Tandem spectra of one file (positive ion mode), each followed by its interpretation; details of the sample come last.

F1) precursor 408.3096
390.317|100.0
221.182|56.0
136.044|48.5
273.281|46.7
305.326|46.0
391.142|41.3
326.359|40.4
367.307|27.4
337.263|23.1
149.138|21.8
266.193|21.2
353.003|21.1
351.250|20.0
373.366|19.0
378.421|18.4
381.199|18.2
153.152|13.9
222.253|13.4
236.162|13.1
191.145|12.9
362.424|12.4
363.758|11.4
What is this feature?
Best ion formula, uncertain: C24H42NO4+. This scan alone may not settle the call. tR 1549 s.

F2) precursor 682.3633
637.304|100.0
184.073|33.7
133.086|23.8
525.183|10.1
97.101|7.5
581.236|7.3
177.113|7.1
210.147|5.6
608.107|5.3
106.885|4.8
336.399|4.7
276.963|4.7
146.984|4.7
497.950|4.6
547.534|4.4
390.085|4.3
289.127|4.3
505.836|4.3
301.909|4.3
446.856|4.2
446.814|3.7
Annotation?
Neutral losses: C2H7N to 637.304. Fragments with one fitting formula: 133.086 C6H13O3+, 97.101 C7H13+. tR 1536 s.

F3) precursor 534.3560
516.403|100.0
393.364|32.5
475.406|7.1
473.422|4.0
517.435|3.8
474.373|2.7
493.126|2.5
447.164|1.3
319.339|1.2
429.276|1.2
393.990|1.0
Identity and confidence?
Best ion formula, uncertain: C27H53NO7P+. Some main peaks are unassigned, so the spectrum may be mixed. tR 1476 s.

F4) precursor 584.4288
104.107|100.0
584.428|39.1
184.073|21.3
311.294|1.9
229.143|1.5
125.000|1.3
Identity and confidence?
Fragments with one fitting formula: 104.107 C5H14NO+. Formula candidates: C29H63NO8P+ (100% of fragment height); C36H58NO5+ (94% of fragment height). tR 1488 s.

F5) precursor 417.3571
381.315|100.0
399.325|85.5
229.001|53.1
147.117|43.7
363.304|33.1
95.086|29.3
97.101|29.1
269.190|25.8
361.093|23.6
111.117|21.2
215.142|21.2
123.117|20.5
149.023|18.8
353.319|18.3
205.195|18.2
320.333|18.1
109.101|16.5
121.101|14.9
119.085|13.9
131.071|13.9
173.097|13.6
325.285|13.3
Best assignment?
Fragments with one fitting formula: 147.117 C11H15+, 123.117 C9H15+, 121.101 C9H13+, 111.117 C8H15+, 109.101 C8H13+, 97.101 C7H13+, 95.086 C7H11+. tR 1541 s.

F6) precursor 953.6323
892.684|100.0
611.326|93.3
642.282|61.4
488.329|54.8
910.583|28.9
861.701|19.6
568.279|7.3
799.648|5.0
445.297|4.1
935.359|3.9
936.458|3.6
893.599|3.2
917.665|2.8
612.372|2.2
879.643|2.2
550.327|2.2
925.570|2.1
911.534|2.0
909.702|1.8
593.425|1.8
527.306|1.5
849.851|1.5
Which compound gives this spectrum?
Best ion formula, uncertain: C46H96N2NaO12P2+. This ion alone may not settle the call. tR 1486 s.

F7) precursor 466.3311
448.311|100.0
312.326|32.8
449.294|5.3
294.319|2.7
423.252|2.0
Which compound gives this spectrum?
The ion is C23H49NO6P+. This scan alone may not settle the call. Some main peaks are unassigned, so the spectrum may be mixed. tR 1452 s.

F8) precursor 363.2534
149.023|100.0 = C8H5O3+
307.110|6.1
251.046|6.1
307.265|3.6
176.787|2.1
154.117|2.1
345.324|2.0
177.859|1.9
271.122|1.9
283.038|1.8
101.874|1.8
150.053|1.8
Annotation?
Best ion formula, uncertain: C22H35O4+. This scan alone may not settle the call. tR 1534 s.

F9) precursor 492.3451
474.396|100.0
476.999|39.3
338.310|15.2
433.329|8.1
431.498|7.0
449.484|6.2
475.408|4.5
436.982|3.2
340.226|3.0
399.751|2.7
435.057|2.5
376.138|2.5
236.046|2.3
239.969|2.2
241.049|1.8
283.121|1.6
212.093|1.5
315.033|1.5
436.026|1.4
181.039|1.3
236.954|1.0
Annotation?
The ion is C25H51NO6P+. This scan alone may not settle the call. tR 1512 s.

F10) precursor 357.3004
115.039|100.0 = C5H7O3+
105.034|33.4 = C7H5O+
121.101|20.1 = C9H13+
135.117|19.0 = C10H15+
287.007|18.9
265.253|17.1 = C18H33O+ (C3H8O3 lost)
247.243|15.5 = C18H31+
296.296|15.3
339.313|14.6
149.132|11.6 = C11H17+
316.857|10.9
95.086|10.2 = C7H11+
97.101|8.1 = C7H13+
109.101|7.4 = C8H13+
184.073|6.5
107.085|6.3 = C8H11+
304.100|5.6
181.195|5.5 = C13H25+
285.014|5.5
97.065|5.0 = C6H9O+
223.105|4.8
111.081|4.8 = C7H11O+
Identity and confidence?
The ion is C21H41O4+. This scan alone may not settle the call. tR 1544 s.

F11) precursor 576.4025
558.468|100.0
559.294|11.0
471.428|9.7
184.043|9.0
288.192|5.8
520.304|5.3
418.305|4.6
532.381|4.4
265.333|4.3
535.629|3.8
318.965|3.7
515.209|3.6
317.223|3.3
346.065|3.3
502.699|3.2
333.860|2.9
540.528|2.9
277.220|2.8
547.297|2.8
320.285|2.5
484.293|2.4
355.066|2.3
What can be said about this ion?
The ion is C30H59NO7P+. This scan alone may not settle the call. tR 1445 s.

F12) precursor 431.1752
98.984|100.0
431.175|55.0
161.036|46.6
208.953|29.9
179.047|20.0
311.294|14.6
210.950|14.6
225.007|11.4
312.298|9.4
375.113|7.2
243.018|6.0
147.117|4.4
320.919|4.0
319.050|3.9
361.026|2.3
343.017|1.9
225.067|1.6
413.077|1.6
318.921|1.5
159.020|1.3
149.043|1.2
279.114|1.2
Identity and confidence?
Best ion formula, uncertain: C20H33O6P2+. tR 1534 s.

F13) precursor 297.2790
247.242|100.0 = C18H31+ (CH6O2 lost)
265.253|63.4 = C18H33O+ (CH4O lost)
135.117|43.4 = C10H15+
149.133|40.7 = C11H17+
97.101|31.4 = C7H13+
95.086|31.2 = C7H11+
121.101|29.3 = C9H13+
163.148|27.2 = C12H19+
109.101|23.6 = C8H13+
111.117|22.4 = C8H15+
177.164|19.1
123.117|16.5 = C9H15+
191.179|15.1
107.086|14.1 = C8H11+
125.096|14.0 = C8H13O+
139.112|13.7 = C9H15O+
297.278|12.3 = precursor
111.081|11.7 = C7H11O+
153.127|11.6 = C10H17O+
97.065|11.3 = C6H9O+
167.143|10.5 = C11H19O+
137.133|9.4 = C10H17+
What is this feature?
Ion C19H37O2+, likely [M+H]+ of C19H36O2; structure open. Class: Fatty Acyls. tR 1492 s.

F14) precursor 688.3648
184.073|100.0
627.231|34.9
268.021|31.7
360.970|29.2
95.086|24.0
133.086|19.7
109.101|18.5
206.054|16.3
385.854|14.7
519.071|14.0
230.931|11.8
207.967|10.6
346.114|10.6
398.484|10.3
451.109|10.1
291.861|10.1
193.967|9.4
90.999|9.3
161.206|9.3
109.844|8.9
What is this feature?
Fragments with one fitting formula: 109.101 C8H13+, 95.086 C7H11+. tR 1423 s.

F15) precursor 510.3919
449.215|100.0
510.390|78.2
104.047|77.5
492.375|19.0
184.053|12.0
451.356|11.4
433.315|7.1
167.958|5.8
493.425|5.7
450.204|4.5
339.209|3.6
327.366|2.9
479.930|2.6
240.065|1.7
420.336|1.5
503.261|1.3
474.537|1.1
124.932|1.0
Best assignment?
Best ion formula, uncertain: C26H57NO6P+. This scan alone may not settle the call. tR 1514 s.

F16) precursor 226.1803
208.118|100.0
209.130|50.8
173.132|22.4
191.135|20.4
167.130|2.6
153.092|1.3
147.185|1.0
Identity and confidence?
The ion is C13H24NO2+. This scan alone may not settle the call. Some main peaks are unassigned, so the spectrum may be mixed. tR 1550 s.

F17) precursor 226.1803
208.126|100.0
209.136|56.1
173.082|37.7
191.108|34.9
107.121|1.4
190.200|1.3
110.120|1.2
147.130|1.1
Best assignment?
Best ion formula, uncertain: C13H24NO2+. This scan alone may not settle the call. Some main peaks are unassigned, so the spectrum may be mixed. tR 1469 s.

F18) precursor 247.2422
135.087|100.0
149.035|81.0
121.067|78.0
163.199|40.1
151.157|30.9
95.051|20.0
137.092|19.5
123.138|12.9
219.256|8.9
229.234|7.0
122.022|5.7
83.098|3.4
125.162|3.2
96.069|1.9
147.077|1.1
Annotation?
The ion is C18H31+. This scan alone may not settle the call. Some main peaks are unassigned, so the spectrum may be mixed. tR 1437 s.

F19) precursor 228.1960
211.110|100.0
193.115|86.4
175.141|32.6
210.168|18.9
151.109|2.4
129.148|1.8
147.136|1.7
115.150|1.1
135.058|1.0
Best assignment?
Best ion formula, uncertain: C13H26NO2+. This scan alone may not settle the call. Some main peaks are unassigned, so the spectrum may be mixed. tR 1466 s.

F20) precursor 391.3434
149.023|100.0
131.070|67.0 = C6H11O3+
149.081|63.6 = C6H13O4+
133.086|33.8
167.091|33.4 = C6H15O5+
101.060|19.8 = C5H9O2+
93.055|18.7 = C3H9O3+
119.070|18.1 = C5H11O3+
115.076|17.7 = C6H11O2+
97.101|17.4 = C7H13+
111.117|6.9 = C8H15+
105.055|6.0 = C4H9O3+
167.035|4.7
103.075|3.2
156.169|2.6
129.122|2.0
116.155|1.9
Identity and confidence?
Ion C22H47O5+, likely [M+H]+ of C22H46O5; structure open. tR 1478 s.
Chance of each structure for C22H46O5 [M+H]+: CC(C)CCCC(C)CCCC(C)CCCOCC(O)COCC(O)CO 0.28; 3-(3-hexadecoxy-2-hydroxypropoxy)propane-1,2-diol, CCCCCCCCCCCCCCCCOCC(O)COCC(O)CO 0.13; CCCCC(CC)COCC(O)COCC(O)COCC(CC)CCCC 0.07; none of these 0.52

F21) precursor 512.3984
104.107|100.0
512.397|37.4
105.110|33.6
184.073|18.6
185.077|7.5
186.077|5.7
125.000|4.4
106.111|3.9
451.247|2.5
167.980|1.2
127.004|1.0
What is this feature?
Best ion formula, uncertain: C26H57NO6P+. What was isolated is the M+2 isotope of that ion. tR 1486 s.

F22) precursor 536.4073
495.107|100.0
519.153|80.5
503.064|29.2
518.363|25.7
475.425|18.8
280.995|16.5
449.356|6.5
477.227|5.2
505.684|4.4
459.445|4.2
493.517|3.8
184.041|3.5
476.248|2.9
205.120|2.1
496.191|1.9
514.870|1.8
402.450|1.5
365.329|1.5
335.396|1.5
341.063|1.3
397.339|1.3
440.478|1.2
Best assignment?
The ion is C28H59NO6P+. This scan alone may not settle the call. Some main peaks are unassigned, so the spectrum may be mixed. tR 1511 s.

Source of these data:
Source: Homo sapiens
MS platform: LTQ Orbitrap Velos
Treatment: mock infection
Time: 36 h
Material: cultured lung cells, lipid extract
Method: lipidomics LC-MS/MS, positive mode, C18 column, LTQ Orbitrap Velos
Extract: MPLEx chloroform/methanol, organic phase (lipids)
Strain: Calu-3
Data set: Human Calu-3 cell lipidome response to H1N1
